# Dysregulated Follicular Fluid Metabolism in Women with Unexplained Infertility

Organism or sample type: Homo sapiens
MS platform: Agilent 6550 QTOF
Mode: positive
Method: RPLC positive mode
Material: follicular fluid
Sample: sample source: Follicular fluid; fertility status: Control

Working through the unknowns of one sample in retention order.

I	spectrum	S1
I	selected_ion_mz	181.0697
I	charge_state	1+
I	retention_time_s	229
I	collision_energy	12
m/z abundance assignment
108.0542 6 C5H6N3+ (C2H3NO2 lost)
122.8731 7
123.0201 5
123.0770 5
124.0494 52 C5H6N3O+ (C2H3NO lost)
125.0501 5
139.0368 6 C5H5N3O2+•
140.0459 5
155.0843 6
181.0694 100 C7H9N4O2+ (precursor)
END
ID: Ion formula probably C7H9N4O2+. This scan alone may not settle the call. Estimated probability 0.77.
Ranked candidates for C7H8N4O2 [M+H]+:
- Theobromine, Cn1cnc2c1c(=O)[nH]c(=O)n2C (5%)
- Cn1c2ncnc-2c(O)n(C)c1=O (4%)
- Paraxanthine, Cn1c(O)nc2ncn(C)c2c1=O (3%)
- something else (88%)

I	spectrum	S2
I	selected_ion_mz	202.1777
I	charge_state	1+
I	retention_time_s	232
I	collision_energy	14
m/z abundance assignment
102.0904 93 C5H12NO+ (C6H12O lost)
103.0923 16
123.1132 7
128.0256 3
132.0810 14
142.0643 5
142.0768 3
159.0895 9
160.0922 8
202.1779 100 C11H24NO2+ (precursor)
END
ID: [M+H]+ of C11H23NO2; best candidate, uncertain: 4-Hydroxy-1-(2-hydroxyethyl)-2,2,6,6-tetramethylpiperidine, CC1(C)CC(O)CC(C)(C)N1CCO. Class: Piperidines. This scan alone may not settle the call. Estimated probability 0.66.
Ranked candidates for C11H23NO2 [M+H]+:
- 4-Hydroxy-1-(2-hydroxyethyl)-2,2,6,6-tetramethylpiperidine, CC1(C)CC(O)CC(C)(C)N1CCO (66%)
- 1-(2-hydroxyethyl)-2,2,5,6-tetramethylpiperidin-4-ol, CC1C(O)CC(C)(C)N(CCO)C1C (3%)
- something else (31%)

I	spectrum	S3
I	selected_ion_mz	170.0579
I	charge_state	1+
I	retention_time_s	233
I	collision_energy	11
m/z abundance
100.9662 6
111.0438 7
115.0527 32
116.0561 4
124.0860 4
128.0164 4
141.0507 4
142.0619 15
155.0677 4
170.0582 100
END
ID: Ion formula probably C11H8NO+.

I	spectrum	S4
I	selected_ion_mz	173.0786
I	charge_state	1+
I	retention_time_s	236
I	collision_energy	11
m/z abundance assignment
100.9564 6
101.0582 22 C5H9O2+ (C3H4O2 lost)
102.0580 6
109.0973 12
111.0430 68 C6H7O2+ (C2H6O2 lost)
116.9215 7
127.0733 6 C7H11O2+ (CH2O2 lost)
130.0830 9
155.0677 21 C8H11O3+ (H2O lost)
173.0786 100 C8H13O4+ (precursor)
END
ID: Ion formula probably C8H13O4+. The call may need more than this one scan. Estimated probability 0.84.
Ranked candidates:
- 6-(2-hydroxyethoxy)-6-oxohexanoic acid, O=C(O)CCCCC(=O)OCCO as [M+H-H2O]+ (7%)
- 1,4-dioxecane-5,10-dione, O=C1CCCCC(=O)OCCO1 as [M+H]+ (6%)
- something else (87%)

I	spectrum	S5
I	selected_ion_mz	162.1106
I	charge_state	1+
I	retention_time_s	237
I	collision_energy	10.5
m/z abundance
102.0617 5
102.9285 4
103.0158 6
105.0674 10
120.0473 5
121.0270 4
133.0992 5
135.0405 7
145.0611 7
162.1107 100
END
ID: Ion formula probably C7H16NO3+. This scan alone may not settle the call.

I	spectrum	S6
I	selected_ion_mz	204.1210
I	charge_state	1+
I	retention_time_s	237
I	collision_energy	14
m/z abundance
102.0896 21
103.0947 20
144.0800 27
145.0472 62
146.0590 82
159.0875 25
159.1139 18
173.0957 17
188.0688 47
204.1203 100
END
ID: Ion formula probably C9H18NO4+. The call may need more than this one scan.

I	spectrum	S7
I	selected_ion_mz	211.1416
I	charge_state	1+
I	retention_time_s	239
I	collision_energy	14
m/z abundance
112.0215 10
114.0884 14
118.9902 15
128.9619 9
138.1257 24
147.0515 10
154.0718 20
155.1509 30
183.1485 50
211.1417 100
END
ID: Ion formula probably C11H19N2O2+.

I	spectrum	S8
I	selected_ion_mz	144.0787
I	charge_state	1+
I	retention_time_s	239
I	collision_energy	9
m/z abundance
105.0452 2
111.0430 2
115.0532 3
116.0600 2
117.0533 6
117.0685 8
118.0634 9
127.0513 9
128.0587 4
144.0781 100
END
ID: Ion formula C10H10N+; adduct and structure open. This scan alone may not settle the call.
